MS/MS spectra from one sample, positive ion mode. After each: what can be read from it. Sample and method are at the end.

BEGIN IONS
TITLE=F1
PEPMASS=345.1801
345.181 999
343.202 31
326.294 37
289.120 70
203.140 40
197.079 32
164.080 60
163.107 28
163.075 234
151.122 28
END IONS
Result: Ion C19H25N2O4+, likely [M+H]+ of C19H24N2O4; structure open. This scan alone may not settle the call. (p = 0.73). Elutes at 4.4 min.
Peaks:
345.181 C19H25N2O4+ precursor
203.140 C14H19O+
197.079 C10H13O4+
163.107 C6H15N2O3+
163.075 C10H11O2+
151.122 C9H15N2+

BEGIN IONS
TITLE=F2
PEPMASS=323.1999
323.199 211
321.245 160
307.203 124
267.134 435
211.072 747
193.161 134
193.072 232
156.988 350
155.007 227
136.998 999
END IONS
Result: Tentatively butyl 3-dibutoxyphosphorylpropanoate, CCCCOC(=O)CCP(=O)(OCCCC)OCCCC (C15H31O5P, [M+H]+). Likely class: Organic phosphonic acids and derivatives. This scan alone may not settle the call. (p = 0.66). Elutes at 4.4 min.
Peaks:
323.199 C15H32O5P+ precursor
267.134 C11H24O5P+ loss of C4H8
211.072 C7H16O5P+
136.998 C3H6O4P+
Candidates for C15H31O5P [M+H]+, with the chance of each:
butyl 3-dibutoxyphosphorylpropanoate, CCCCOC(=O)CCP(=O)(OCCCC)OCCCC (0.66)
not listed (0.34)

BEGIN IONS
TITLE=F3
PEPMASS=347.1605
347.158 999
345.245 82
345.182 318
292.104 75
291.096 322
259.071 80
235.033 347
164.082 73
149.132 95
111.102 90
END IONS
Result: Ion formula probably C14H29NaO6P+. This scan alone may not settle the call. Elutes at 4.4 min.

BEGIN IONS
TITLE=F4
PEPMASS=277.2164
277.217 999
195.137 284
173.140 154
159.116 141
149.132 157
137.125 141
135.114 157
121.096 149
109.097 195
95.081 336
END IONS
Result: No confident match or formula. Elutes at 4.4 min.

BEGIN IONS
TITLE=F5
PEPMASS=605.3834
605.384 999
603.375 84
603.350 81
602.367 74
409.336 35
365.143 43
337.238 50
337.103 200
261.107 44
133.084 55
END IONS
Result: Ion formula probably C29H58NaO11+. This ion alone may not settle the call. Elutes at 4.4 min.

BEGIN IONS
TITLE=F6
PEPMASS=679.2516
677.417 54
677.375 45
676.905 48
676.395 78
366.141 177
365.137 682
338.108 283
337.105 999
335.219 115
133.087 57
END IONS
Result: Ion formula probably C38H40NaO10+. This ion alone may not settle the call. (p = 0.65). Elutes at 4.5 min.

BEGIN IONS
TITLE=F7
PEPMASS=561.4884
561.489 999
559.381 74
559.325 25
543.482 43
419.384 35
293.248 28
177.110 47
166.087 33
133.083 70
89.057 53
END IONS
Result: Ion formula probably C36H65O4+. This scan alone may not settle the call. Elutes at 4.5 min.

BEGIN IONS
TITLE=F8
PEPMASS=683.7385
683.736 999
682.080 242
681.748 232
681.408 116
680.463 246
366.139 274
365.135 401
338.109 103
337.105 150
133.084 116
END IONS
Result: No annotation. Elutes at 4.5 min.

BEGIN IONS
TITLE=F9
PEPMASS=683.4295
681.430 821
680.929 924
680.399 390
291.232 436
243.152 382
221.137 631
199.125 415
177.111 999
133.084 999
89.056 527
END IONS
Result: Not annotated. Elutes at 4.6 min.

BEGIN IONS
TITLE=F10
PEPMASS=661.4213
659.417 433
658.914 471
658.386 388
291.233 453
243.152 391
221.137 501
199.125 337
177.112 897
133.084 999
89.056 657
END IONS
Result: Unassigned. Elutes at 4.6 min.

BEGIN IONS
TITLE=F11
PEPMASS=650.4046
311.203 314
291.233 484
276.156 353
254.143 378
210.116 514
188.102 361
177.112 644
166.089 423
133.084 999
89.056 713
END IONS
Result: No confident match or formula. Elutes at 4.6 min.

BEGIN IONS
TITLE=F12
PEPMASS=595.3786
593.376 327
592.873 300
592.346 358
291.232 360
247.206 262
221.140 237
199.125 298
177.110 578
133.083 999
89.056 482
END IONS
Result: Ion C31H56NaO9+, likely [M+Na]+ of C31H56O9; structure open. Elutes at 4.7 min.

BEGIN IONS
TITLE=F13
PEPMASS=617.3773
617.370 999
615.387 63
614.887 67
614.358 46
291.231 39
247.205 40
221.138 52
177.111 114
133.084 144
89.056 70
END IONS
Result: Ion formula probably C28H57O14+. This scan alone may not settle the call. Elutes at 4.7 min.

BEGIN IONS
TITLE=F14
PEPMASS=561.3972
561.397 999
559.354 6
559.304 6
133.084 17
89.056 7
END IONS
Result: Ion formula probably C28H58NaO9+. Elutes at 4.7 min.

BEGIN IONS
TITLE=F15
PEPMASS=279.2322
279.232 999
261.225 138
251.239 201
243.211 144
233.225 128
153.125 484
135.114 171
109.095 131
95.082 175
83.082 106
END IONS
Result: The ion is C18H31O2+. This scan alone may not settle the call. Elutes at 4.7 min.

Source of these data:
Organism or sample type: Homo sapiens
MS platform: maXis
Clinical group: healthy
Material: skin
Data set: DrugMetabolism
Accession: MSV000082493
